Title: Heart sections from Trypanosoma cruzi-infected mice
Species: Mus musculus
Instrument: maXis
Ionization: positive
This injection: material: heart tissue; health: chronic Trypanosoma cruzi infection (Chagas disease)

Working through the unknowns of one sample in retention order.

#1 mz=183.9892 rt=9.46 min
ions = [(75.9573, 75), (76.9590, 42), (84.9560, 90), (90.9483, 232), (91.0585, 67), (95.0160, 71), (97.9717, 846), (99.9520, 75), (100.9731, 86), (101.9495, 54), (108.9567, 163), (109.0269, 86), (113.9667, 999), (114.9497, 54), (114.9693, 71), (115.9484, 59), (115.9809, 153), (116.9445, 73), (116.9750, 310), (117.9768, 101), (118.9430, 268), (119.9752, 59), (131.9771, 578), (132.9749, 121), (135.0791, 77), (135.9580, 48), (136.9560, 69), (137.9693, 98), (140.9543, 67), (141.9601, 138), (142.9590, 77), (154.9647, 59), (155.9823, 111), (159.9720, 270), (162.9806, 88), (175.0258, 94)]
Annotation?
Reads as inorganic or metal-containing ion.

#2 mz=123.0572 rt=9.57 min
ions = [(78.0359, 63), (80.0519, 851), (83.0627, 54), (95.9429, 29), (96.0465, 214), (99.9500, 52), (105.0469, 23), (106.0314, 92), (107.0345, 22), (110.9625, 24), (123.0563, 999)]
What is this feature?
Mass differences fit NH3 to 106.0314, HCN to 96.0465, HNCO to 80.0519.

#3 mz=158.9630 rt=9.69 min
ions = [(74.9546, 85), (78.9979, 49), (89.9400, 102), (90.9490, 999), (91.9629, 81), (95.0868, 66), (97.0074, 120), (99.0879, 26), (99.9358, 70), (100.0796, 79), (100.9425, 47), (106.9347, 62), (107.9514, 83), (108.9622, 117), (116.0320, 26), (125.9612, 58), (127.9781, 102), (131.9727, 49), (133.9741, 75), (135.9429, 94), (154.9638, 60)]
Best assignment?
Reads as inorganic or metal-containing ion.

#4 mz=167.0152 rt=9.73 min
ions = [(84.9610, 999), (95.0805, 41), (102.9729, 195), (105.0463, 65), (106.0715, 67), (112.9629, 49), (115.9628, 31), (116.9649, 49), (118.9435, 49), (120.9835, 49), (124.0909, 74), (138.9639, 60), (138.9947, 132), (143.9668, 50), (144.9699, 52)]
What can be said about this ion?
Reads as inorganic or metal-containing ion.

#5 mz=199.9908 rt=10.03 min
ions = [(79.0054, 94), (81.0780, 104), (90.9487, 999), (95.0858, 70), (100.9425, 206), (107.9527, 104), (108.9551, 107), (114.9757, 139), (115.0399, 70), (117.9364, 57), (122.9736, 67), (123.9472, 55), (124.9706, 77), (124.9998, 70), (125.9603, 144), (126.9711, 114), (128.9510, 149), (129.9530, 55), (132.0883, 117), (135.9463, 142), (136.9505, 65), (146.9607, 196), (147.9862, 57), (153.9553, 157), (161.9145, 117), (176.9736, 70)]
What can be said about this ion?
Reads as inorganic or metal-containing ion. A better scan would help confirm this.

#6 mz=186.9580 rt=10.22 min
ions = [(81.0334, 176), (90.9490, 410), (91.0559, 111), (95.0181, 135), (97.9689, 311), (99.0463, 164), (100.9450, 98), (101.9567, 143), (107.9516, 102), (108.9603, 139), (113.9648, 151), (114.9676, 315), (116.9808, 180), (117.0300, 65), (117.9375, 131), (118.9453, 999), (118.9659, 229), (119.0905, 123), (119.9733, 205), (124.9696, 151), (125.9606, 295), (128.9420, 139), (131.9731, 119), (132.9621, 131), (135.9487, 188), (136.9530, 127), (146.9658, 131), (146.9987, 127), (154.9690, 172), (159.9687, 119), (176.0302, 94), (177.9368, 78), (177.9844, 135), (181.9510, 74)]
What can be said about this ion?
Reads as inorganic or metal-containing ion.

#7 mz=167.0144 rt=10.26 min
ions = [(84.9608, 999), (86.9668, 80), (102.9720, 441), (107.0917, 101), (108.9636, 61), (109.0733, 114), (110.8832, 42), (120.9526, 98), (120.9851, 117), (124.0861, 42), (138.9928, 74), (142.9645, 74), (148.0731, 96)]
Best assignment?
Reads as inorganic or metal-containing ion.
